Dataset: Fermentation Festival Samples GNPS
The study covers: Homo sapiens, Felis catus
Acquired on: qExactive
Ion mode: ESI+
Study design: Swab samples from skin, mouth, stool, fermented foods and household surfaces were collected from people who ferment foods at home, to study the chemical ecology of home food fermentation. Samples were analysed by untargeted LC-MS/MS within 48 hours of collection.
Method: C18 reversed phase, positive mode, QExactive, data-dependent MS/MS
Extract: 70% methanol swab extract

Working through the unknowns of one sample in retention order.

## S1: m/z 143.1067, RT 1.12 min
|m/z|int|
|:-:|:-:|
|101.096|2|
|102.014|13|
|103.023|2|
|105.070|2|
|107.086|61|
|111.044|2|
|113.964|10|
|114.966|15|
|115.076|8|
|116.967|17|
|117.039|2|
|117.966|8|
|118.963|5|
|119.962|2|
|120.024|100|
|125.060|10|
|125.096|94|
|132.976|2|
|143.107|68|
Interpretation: Low-mass fragments fit 125.096 C8H13O+, 115.076 C6H11O2+.

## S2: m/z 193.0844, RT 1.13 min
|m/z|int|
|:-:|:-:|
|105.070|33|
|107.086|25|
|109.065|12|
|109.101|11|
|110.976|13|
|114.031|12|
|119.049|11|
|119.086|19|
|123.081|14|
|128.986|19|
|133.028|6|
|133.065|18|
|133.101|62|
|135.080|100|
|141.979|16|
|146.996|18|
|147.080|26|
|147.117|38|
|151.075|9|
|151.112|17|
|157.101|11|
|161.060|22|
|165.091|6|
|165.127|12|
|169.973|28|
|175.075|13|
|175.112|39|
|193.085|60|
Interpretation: Low-mass fragments fit 135.080 C9H11O+, 133.101 C10H13+, 123.081 C8H11O+, 119.086 C9H11+, 109.101 C8H13+, 109.065 C7H9O+, 107.086 C8H11+.

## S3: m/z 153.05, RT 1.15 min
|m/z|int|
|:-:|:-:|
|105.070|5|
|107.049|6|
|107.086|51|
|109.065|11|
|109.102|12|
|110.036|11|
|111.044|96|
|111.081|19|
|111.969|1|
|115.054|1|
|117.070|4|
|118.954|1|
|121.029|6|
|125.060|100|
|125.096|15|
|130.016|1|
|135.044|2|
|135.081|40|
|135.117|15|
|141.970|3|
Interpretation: Not annotated.

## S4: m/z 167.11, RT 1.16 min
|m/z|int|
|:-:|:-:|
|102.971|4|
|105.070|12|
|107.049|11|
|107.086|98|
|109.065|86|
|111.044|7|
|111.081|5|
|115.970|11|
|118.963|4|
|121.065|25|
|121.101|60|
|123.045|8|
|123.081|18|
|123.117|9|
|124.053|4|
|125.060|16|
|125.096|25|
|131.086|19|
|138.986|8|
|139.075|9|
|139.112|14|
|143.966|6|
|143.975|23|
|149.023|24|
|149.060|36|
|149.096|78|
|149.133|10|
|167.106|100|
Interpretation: Unknown.

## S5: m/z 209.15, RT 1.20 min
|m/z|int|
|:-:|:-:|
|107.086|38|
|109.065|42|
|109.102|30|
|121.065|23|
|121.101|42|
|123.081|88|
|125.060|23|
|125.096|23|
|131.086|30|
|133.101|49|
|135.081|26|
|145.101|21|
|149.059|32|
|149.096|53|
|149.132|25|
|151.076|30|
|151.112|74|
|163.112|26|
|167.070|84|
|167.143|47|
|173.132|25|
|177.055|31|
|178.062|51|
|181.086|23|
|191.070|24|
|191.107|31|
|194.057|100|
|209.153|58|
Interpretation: Not annotated.

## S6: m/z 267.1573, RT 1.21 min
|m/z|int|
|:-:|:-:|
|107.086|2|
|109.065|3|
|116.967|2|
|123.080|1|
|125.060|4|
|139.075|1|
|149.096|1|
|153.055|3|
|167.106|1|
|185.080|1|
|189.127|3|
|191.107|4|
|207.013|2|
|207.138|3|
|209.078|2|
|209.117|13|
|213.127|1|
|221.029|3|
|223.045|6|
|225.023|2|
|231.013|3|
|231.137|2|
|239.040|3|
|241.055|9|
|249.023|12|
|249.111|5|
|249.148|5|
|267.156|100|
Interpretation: Low-mass fragments fit 153.055 C8H9O3+, 149.096 C10H13O+, 125.060 C7H9O2+, 123.080 C8H11O+.

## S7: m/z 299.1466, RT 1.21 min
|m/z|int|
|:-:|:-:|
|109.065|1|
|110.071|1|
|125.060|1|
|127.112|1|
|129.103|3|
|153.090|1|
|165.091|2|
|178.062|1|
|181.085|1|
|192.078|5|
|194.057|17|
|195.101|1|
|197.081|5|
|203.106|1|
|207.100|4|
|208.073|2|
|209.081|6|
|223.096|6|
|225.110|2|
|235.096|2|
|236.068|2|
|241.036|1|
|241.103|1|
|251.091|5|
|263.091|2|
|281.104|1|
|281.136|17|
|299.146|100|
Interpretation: Low-mass fragments fit 129.103 C6H13N2O+, 127.112 C8H15O+, 110.071 C5H8N3+, 109.065 C7H9O+.

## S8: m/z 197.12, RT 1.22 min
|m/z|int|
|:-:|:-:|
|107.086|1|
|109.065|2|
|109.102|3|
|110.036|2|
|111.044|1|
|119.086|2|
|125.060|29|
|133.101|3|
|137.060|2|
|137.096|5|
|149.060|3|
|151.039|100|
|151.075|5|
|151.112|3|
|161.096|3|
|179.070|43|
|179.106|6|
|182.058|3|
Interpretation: Unassigned.

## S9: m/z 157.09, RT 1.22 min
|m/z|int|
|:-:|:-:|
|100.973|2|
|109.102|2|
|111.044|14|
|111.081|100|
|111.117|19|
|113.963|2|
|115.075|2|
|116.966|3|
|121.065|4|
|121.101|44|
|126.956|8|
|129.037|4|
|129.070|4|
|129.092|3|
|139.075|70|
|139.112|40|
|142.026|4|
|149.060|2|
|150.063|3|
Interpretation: No confident match or formula.

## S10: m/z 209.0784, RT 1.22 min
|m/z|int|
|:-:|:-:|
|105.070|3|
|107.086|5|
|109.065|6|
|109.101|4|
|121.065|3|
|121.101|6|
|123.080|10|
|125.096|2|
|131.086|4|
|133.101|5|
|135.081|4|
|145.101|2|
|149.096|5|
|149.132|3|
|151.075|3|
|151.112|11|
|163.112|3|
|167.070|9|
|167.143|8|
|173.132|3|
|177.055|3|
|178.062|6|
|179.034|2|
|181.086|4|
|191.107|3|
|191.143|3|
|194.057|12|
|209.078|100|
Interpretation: Low-mass fragments fit 125.096 C8H13O+, 123.080 C8H11O+, 109.101 C8H13+, 109.065 C7H9O+, 107.086 C8H11+.

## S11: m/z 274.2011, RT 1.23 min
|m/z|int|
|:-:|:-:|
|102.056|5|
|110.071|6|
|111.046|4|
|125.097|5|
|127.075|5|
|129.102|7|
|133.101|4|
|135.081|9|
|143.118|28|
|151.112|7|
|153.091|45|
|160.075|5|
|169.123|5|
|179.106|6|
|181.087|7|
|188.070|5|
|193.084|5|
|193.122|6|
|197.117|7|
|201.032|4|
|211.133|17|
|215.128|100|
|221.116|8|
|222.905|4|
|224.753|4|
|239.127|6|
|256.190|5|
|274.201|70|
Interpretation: Low-mass fragments fit 127.075 C7H11O2+, 110.071 C5H8N3+.

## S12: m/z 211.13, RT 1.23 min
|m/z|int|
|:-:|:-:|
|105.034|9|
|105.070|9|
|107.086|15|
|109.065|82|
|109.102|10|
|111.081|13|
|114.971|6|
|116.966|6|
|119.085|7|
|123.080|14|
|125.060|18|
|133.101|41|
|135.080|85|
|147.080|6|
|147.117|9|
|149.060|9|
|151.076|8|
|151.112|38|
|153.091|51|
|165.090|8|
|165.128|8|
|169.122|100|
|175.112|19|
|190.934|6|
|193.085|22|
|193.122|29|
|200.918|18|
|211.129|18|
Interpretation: Low-mass fragments fit 169.122 C10H17O2+, 135.080 C9H11O+.

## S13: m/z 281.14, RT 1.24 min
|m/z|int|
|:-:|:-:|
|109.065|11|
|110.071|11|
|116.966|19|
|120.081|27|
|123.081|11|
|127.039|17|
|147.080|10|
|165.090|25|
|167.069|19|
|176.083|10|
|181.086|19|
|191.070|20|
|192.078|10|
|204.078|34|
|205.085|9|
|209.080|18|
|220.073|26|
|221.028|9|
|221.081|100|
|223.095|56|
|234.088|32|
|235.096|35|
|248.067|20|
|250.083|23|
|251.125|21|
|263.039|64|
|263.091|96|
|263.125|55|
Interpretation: Likely calcium adduct ion: CaC12H26O3Na+. (p = 0.53)

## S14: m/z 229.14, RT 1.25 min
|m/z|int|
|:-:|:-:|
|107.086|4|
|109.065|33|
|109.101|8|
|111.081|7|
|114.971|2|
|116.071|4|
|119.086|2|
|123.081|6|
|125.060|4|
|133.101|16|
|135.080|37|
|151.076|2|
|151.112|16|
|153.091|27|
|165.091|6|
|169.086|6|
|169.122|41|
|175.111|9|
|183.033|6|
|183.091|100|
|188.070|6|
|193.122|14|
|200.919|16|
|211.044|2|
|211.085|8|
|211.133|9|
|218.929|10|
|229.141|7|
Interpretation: Not annotated.

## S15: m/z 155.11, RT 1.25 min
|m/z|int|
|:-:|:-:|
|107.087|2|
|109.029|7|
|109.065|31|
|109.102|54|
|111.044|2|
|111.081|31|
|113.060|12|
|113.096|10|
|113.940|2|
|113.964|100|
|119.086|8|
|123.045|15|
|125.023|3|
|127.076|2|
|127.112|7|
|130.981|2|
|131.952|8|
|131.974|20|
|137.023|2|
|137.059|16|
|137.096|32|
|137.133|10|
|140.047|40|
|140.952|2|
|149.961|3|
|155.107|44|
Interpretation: Not annotated.

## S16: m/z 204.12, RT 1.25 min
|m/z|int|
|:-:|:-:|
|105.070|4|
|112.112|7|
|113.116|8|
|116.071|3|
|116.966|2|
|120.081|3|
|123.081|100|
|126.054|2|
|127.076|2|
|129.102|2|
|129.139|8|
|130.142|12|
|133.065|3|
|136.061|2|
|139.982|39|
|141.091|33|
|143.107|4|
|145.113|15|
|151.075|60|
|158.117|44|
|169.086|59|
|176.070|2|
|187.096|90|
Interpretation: No annotation.

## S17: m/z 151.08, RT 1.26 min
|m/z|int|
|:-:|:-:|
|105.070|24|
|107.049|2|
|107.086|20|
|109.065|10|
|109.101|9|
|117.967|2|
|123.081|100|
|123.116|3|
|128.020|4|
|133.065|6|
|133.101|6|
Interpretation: Unassigned.

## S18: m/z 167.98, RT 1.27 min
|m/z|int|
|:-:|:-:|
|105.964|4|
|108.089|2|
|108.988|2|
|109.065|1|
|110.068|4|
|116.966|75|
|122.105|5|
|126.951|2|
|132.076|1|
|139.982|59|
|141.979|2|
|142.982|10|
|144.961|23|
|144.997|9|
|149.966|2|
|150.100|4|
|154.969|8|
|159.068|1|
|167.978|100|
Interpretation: Likely inorganic or metal-containing ion. (p = 0.80)

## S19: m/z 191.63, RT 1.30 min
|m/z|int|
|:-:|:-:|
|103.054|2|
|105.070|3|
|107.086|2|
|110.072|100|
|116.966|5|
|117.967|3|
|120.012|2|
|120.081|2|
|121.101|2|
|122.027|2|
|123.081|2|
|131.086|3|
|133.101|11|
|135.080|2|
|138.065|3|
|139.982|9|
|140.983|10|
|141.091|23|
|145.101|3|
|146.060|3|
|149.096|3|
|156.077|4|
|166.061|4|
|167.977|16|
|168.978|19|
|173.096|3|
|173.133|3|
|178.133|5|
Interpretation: Not annotated.
